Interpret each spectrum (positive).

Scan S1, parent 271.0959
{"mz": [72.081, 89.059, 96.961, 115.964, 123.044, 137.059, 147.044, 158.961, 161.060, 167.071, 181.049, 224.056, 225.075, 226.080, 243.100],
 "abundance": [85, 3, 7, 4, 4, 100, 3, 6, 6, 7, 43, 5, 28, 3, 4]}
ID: Tentative composition C16H15O4+. (p = 0.90). Retention 2.4 min.
Annotated peaks: 243.100 = C15H15O3+ (CO lost) | 181.049 = C9H9O4+ (C7H6 lost) | 167.071 = C9H11O3+ (C7H4O lost) | 161.060 = C10H9O2+ (C6H6O2 lost) | 137.059 = C8H9O2+ (C8H6O2 lost) | 123.044 = C7H7O2+ (C9H8O2 lost)

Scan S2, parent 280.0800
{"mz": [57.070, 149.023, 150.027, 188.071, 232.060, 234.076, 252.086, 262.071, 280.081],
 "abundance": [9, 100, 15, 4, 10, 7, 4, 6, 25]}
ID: Ranked ion formulas (unconfirmed): C13H14NO6+ 0.88. Top candidate: [M+H]+ of C13H13NO6. Assuming C13H14NO6+: assigned ions: 262.071 C13H12NO5+, 252.086 C12H14NO5+, 234.076 C12H12NO4+, 232.060 C12H10NO4+, 149.023 C8H5O3+, 57.070 C4H9+. Retention 2.4 min.

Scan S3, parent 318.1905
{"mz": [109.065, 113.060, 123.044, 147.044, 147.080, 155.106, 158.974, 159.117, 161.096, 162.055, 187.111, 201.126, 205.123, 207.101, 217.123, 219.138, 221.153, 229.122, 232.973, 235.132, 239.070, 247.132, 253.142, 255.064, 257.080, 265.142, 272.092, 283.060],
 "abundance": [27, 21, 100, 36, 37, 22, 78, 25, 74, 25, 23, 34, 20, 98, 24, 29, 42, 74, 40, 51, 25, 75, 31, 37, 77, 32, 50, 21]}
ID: Tentative composition C15H28NO6+. (p = 0.87). Retention 2.3 min.
Annotated peaks: 265.142 = C15H21O4+ (2 H2O + NH3 lost) | 253.142 = C14H21O4+ (CH7NO2 lost) | 247.132 = C15H19O3+ (H9NO3 lost) | 235.132 = C14H19O3+ (CH9NO3 lost) | 229.122 = C15H17O2+ (H11NO4 lost) | 221.153 = C14H21O2+ (CH7NO4 lost) | 219.138 = C14H19O2+ (CH9NO4 lost) | 217.123 = C14H17O2+ (CH11NO4 lost) | 207.101 = C12H15O3+ (C3H13NO3 lost) | 205.123 = C13H17O2+ (C2H11NO4 lost) | 201.126 = C14H17O+ (CH11NO5 lost) | 187.111 = C13H15O+ (C2H13NO5 lost) | 162.055 = C9H8NO2+ (C6H20O4 lost) | 161.096 = C11H13O+ (C4H15NO5 lost) | 159.117 = C12H15+ (C3H13NO6 lost) | 155.106 = C9H15O2+ (C6H13NO4 lost) | 147.080 = C10H11O+ (C5H17NO5 lost) | 147.044 = C9H7O2+ (C6H21NO4 lost) | 123.044 = C7H7O2+ (C8H21NO4 lost) | 113.060 = C6H9O2+ | 109.065 = C7H9O+

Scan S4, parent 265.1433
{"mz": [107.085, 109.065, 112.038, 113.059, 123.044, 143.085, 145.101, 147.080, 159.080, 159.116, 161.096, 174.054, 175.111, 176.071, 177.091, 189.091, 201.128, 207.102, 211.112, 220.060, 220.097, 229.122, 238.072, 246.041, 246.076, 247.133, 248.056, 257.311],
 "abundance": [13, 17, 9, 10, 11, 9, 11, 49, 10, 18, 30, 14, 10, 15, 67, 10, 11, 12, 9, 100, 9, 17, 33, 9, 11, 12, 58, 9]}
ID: C15H21O4+; most likely C15H20O4 as [M+H]+. No structure assigned. (p = 0.84). Retention 2.3 min.
Annotated peaks: 247.133 = C15H19O3+ (H2O lost) | 229.122 = C15H17O2+ (2 H2O lost) | 211.112 = C15H15O+ (3 H2O lost) | 207.102 = C12H15O3+ (C3H6O lost) | 201.128 = C14H17O+ (CH2O2 + H2O lost) | 189.091 = C12H13O2+ (C3H8O2 lost) | 177.091 = C11H13O2+ (C4H8O2 lost) | 175.111 = C12H15O+ (C3H6O3 lost) | 161.096 = C11H13O+ (C4H8O3 lost) | 159.116 = C12H15+ (C3H6O4 lost) | 159.080 = C11H11O+ (C4H10O3 lost) | 147.080 = C10H11O+ (C5H10O3 lost) | 145.101 = C11H13+ (C4H8O4 lost) | 143.085 = C11H11+ (C4H10O4 lost) | 123.044 = C7H7O2+ (C8H14O2 lost) | 113.059 = C6H9O2+ (C9H12O2 lost) | 109.065 = C7H9O+ (C8H12O3 lost) | 107.085 = C8H11+ (C7H10O4 lost)

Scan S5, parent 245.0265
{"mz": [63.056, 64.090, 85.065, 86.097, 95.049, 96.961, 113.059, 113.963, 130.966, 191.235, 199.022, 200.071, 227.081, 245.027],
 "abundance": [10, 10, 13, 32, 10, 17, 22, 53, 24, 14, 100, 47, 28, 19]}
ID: Mass differences fit CH2O2 to 199.022. Retention 2.5 min.

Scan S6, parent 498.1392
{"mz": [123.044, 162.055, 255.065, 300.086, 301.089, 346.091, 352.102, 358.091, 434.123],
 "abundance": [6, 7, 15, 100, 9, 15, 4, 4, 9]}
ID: Ranked ion formulas (unconfirmed): C25H24NO10+ 0.55. Assuming C25H24NO10+: assigned ions: 434.123 C24H20NO7+, 358.091 C18H16NO7+, 346.091 C17H16NO7+, 300.086 C16H14NO5+, 255.065 C15H11O4+, 162.055 C9H8NO2+, 123.044 C7H7O2+. Retention 2.3 min.

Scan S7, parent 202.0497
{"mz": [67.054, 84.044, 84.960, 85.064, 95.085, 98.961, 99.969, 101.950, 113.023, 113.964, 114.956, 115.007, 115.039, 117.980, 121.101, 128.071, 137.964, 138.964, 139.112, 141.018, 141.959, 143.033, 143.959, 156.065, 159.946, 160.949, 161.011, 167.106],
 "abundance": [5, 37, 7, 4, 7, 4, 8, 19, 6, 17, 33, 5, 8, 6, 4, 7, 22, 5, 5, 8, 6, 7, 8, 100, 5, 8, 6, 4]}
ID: Ion formula C11H8NO3+; adduct and structure open. Another ion of the same compound would help confirm this. Much of the strong signal is not assigned to this ion. Retention 2.5 min.

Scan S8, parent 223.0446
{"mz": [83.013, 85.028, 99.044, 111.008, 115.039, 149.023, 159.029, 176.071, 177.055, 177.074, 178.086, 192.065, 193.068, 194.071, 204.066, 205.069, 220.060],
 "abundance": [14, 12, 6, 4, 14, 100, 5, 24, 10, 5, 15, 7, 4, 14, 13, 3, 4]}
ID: C7H11O8+; most likely C7H10O8 as [M+H]+. No structure assigned. Much of the strong signal is not assigned to this ion. Retention 2.4 min.

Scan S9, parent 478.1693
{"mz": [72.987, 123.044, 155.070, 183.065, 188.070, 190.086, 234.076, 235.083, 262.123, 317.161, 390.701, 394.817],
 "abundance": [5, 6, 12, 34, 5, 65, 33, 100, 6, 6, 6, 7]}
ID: Ranked ion formulas (unconfirmed): C23H28NO10+ 0.64. Assuming C23H28NO10+: peaks explained: 262.123 C18H16NO+, 234.076 C12H12NO4+, 190.086 C11H12NO2+, 188.070 C11H10NO2+, 183.065 C9H11O4+, 155.070 C8H11O3+, 123.044 C7H7O2+. Retention 2.4 min.

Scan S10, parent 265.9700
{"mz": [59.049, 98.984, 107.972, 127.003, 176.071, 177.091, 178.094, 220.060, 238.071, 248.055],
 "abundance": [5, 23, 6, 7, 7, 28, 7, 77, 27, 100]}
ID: Low-mass fragments fit 127.003 C5H3O4+, 59.049 C3H7O+. Retention 2.6 min.

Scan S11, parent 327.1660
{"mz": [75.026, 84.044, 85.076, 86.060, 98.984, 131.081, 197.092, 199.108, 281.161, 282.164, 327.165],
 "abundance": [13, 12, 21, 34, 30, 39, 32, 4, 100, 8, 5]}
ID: C14H23N4O5+; most likely C14H22N4O5 as [M+H]+. No structure assigned. (p = 0.75). Retention 2.4 min.
Annotated peaks: 327.165 = precursor | 281.161 = C13H21N4O3+ (CH2O2 lost) | 199.108 = C9H15N2O3+ (C5H8N2O2 lost) | 197.092 = C9H13N2O3+ (C5H10N2O2 lost) | 131.081 = C5H11N2O2+ (C9H12N2O3 lost) | 86.060 = C4H8NO+ | 85.076 = C4H9N2+ | 84.044 = C4H6NO+

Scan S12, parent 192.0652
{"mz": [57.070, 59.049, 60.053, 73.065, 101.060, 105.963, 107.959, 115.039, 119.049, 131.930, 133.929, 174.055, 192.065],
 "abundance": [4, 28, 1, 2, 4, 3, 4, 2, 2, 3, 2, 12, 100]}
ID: Tentative composition C10H10NO3+. Retention 2.3 min.

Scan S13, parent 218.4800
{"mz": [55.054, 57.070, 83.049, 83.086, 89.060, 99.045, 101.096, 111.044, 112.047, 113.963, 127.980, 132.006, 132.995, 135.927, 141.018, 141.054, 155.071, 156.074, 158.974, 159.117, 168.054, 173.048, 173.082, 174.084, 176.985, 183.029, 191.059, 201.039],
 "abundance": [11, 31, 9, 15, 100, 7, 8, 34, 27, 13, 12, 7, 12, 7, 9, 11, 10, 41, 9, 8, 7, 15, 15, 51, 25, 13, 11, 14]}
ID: Unknown. Retention 2.4 min.

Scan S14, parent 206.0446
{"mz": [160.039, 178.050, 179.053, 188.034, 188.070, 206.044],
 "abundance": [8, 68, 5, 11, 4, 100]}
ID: Tentatively xanthurenic acid, O=C(O)c1cc(O)c2cccc(O)c2n1 (C10H7NO4, [M+H]+). Class: Quinolines and derivatives. (p = 0.53). Retention 2.4 min.
Possible structures for C10H7NO4 [M+H]+ (probability): xanthurenic acid, O=C(O)c1cc(O)c2cccc(O)c2n1, p=53% | other, p=47%
Annotated peaks: 206.044 = precursor | 188.034 = C10H6NO3+ (H2O lost) | 178.050 = C9H8NO3+ (CO lost) | 160.039 = C9H6NO2+ (CH2O2 lost)

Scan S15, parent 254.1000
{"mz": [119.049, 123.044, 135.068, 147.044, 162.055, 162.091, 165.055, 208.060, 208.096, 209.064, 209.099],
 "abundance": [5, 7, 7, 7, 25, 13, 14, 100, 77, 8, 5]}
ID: C12H16NO5+; most likely C12H15NO5 as [M+H]+. No structure assigned. (p = 0.76). Retention 2.4 min.
Annotated peaks: 208.096 = C11H14NO3+ (CH2O2 lost) | 208.060 = C10H10NO4+ (C2H6O lost) | 165.055 = C9H9O3+ (C3H7NO2 lost) | 162.091 = C10H12NO+ (C2H4O4 lost) | 162.055 = C9H8NO2+ (C3H8O3 lost) | 147.044 = C9H7O2+ (C3H9NO3 lost) | 123.044 = C7H7O2+ (C5H9NO3 lost) | 119.049 = C8H7O+ (C4H9NO4 lost)

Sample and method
Listed for the study as a whole: Bacteria, Fungi
MS platform: Q Exactive Plus
Extract: 50% methanol soak
Method: reverse phase LC-MS/MS, Q Exactive Plus
Material: wood shavings extract
Study: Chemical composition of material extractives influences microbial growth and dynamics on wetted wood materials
Tags: metabolomics, built environment, wood
MassIVE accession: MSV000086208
